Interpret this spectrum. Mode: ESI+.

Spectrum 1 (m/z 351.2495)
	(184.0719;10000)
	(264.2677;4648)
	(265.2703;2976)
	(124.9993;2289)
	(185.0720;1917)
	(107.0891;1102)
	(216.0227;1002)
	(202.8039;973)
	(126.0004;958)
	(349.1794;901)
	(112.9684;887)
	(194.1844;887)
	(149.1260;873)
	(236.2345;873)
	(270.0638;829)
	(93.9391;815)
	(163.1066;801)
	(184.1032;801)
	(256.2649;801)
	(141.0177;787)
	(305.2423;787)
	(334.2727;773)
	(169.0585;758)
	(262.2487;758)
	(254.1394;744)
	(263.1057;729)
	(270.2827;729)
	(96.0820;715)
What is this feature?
Low-mass fragments fit 96.0820 C6H10N+. Retention 12.7 min.

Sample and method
Organism: Homo sapiens
Instrument: maXis
This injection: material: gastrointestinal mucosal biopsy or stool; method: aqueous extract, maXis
Study: Human dataset
Keywords: Human, Gastrointestinal tract
Repository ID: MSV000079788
